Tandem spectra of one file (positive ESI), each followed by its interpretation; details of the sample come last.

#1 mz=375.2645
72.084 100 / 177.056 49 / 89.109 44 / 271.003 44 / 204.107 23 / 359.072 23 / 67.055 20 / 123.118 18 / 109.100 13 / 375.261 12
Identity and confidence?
Fragments with one fitting formula: 123.118 C9H15+, 67.055 C5H7+. No confident formula. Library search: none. RT 21.1 min.

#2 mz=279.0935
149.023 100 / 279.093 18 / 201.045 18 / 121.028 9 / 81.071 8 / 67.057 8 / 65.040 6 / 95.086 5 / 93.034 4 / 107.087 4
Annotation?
Ion formula C18H16OP+; adduct and structure open. Some main peaks are unassigned, so the spectrum may be mixed. RT 21.4 min.

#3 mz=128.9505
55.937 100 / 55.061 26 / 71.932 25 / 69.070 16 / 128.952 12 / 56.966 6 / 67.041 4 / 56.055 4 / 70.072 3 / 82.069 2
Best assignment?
Reads as inorganic or metal-containing ion. Confidence 0.80. RT 21.1 min.

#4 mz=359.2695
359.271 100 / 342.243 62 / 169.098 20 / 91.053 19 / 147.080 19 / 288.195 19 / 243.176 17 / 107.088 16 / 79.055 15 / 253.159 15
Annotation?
Ion formula probably C22H35N2O2+. Confidence 0.66. RT 21.1 min.
Annotated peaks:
  79.055 C6H7+
  147.080 C10H11O+
  169.098 C8H13N2O2+
  288.195 C18H26NO2+ loss of C4H9N
  342.243 C22H32NO2+ loss of NH3
  359.271 C22H35N2O2+ (precursor)

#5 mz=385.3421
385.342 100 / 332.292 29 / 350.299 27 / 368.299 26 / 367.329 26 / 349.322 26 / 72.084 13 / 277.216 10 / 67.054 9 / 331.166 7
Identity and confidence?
Ion formula probably C22H45N2O3+. RT 21.4 min.

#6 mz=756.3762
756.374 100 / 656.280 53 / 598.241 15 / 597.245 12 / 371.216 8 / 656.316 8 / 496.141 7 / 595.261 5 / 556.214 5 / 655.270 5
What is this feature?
Candidate ion formulas, none certain: C44H54NO10+ (score 0.10, explains 91%). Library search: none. RT 21.4 min.

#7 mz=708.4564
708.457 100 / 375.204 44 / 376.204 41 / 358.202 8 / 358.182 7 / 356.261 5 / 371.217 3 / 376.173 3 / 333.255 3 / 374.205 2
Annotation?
Candidate ion formulas, none certain: C39H67NO8P+ (score 0.12, explains 100%). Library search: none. RT 21.5 min.

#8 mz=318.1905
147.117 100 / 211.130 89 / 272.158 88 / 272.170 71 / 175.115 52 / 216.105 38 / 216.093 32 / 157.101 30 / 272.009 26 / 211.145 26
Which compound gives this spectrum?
Fragments with one fitting formula: 157.101 C12H13+, 147.117 C11H15+. No confident formula. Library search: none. RT 21.1 min.

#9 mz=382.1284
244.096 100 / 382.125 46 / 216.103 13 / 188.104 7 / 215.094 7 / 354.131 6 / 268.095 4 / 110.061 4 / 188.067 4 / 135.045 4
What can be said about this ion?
Candidate ion formulas, none certain: C19H19F3NO4+ (score 0.16, explains 96%). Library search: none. RT 21.1 min.

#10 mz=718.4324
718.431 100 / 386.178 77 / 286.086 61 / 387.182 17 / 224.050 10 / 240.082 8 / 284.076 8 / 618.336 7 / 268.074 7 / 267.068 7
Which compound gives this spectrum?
Candidate ion formulas, none certain: C43H60NO8+ (score 0.13, explains 95%). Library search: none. RT 21.5 min.

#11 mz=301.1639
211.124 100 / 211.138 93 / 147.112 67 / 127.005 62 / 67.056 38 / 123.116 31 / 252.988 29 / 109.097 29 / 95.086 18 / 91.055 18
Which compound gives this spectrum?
Fragments with one fitting formula: 147.112 C6H15N2O2+, 95.086 C7H11+, 91.055 C7H7+. No confident formula. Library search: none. RT 21.1 min.

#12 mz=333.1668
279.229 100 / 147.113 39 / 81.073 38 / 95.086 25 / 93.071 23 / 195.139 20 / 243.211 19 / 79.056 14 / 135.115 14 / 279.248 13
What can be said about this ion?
Fragments with one fitting formula: 95.086 C7H11+, 93.071 C7H9+. No confident formula. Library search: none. RT 21.3 min.

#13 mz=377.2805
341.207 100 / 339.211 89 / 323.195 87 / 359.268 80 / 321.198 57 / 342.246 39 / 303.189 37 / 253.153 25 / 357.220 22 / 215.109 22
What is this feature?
Ion formula probably C22H37N2O3+. A better scan would help confirm this. Some main peaks are unassigned, so the spectrum may be mixed. RT 21.2 min.

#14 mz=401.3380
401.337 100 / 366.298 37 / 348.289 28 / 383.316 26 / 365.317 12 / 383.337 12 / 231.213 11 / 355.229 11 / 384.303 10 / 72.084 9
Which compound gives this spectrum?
Precursor loses 2 H2O to 365.317. No confident formula. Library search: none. RT 21.4 min.

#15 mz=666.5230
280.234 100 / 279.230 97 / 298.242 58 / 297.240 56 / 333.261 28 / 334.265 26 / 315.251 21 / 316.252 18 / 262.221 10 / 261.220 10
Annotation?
Ion formula C36H73O10+; adduct and structure open. What was isolated is the M+1 isotope of that ion. RT 21.4 min.

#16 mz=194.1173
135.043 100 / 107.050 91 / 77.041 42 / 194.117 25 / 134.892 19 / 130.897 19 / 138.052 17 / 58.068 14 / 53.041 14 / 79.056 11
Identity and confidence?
Ion formula probably C11H16NO2+. The call may need more than this one scan. Confidence 0.68. RT 21.0 min.
Annotated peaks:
  107.050 C7H7O+ loss of C4H9NO
  135.043 C8H7O2+ loss of C3H9N
  194.117 C11H16NO2+ (precursor)

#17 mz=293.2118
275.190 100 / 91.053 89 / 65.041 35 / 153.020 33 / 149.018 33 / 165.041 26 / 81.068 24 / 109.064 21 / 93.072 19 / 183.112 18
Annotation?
Ion formula probably C18H29O3+. A better scan would help confirm this. RT 21.4 min.

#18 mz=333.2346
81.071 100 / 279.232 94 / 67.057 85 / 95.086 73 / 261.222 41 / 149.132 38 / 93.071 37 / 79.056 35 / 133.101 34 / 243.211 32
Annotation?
Fragments with one fitting formula: 133.101 C10H13+, 95.086 C7H11+, 93.071 C7H9+. No confident formula. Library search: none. RT 21.5 min.

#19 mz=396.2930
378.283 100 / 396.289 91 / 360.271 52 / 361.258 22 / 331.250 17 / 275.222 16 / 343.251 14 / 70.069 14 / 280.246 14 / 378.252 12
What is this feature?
Ion formula probably C22H39N2O4+. What was isolated is the M+1 isotope of that ion. RT 21.5 min.

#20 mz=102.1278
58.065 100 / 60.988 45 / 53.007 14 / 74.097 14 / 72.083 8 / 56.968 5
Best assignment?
Precursor loses C2H4 to 74.097. Fragments with one fitting formula: 74.097 C4H12N+, 58.065 C3H8N+. No confident formula. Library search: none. RT 21.0 min.

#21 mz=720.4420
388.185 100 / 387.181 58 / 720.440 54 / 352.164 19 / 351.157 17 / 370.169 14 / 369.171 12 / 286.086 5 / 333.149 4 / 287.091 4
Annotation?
Candidate ion formulas, none certain: C36H67NO11P+ (score 0.28, explains 98%). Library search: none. RT 21.4 min.

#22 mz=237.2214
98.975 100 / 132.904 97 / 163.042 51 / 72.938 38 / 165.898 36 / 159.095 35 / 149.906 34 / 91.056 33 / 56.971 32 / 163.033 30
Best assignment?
No confident formula. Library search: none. RT 21.3 min.

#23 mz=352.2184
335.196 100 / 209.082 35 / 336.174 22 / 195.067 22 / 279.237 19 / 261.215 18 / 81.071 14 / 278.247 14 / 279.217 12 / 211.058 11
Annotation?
Fragments with one fitting formula: 81.071 C6H9+. No confident formula. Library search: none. RT 21.2 min.

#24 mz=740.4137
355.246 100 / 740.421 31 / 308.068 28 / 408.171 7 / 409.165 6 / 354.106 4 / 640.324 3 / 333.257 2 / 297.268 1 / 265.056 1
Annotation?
Candidate ion formulas, none certain: C38H63NO11P+ (score 0.08, explains 100%). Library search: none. RT 21.5 min.

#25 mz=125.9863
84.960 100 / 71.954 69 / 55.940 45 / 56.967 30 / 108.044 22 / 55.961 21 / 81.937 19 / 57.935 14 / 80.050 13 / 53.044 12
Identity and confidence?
Reads as inorganic or metal-containing ion. Confidence 0.80. RT 21.3 min.

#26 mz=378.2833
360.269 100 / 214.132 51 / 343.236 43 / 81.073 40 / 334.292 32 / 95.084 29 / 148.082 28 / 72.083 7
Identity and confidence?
Ion formula probably C22H37N2O3+. What was isolated is the M+1 isotope of that ion. RT 21.1 min.

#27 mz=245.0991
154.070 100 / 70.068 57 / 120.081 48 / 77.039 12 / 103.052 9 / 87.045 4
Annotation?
Fragments with one fitting formula: 77.039 C6H5+. No confident formula. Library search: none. RT 21.1 min.

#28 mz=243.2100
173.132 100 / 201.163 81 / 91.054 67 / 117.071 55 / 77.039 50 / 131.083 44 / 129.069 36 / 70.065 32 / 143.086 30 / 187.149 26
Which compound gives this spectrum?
Precursor loses C3H6 to 201.163, C4H8 to 187.149. Fragments with one fitting formula: 173.132 C13H17+, 143.086 C11H11+, 77.039 C6H5+. No confident formula. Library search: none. RT 21.5 min.

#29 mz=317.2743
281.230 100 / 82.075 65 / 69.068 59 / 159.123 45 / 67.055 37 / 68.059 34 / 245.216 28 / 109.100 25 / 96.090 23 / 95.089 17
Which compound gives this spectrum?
Fragments with one fitting formula: 67.055 C5H7+. No confident formula. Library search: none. RT 21.4 min.

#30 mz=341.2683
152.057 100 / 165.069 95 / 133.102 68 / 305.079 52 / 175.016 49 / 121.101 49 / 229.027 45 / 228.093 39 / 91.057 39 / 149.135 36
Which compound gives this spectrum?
Fragments with one fitting formula: 133.102 C10H13+, 121.101 C9H13+. No confident formula. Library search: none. RT 21.2 min.

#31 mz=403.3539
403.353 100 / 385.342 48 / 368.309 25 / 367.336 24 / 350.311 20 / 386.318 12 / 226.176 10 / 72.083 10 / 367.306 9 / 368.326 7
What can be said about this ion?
Ion formula probably C22H47N2O4+. Another ion of the same compound would help confirm this. RT 21.3 min.

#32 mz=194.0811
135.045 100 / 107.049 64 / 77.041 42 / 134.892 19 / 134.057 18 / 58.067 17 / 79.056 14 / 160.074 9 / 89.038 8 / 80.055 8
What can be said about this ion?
Ion formula probably C10H12NO3+. The call may need more than this one scan. Confidence 0.76. RT 21.1 min.
Annotated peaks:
  89.038 C7H5+
  107.049 C7H7O+ loss of C3H5NO2
  135.045 C8H7O2+ loss of C2H5NO

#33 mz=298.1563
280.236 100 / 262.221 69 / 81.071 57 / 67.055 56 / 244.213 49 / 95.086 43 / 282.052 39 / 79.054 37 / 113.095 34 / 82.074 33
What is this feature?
Fragments with one fitting formula: 95.086 C7H11+, 79.054 C6H7+, 67.055 C5H7+. No confident formula. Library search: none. RT 21.5 min.

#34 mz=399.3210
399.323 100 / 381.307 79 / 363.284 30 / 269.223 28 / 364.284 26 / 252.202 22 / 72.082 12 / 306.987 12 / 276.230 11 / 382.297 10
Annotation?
Ion formula probably C22H43N2O4+. RT 21.2 min.

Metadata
Source given for the study: vinegar
Instrument: Agilent 5977B,  TripleTOF5600
Material: commercial vinegar
Data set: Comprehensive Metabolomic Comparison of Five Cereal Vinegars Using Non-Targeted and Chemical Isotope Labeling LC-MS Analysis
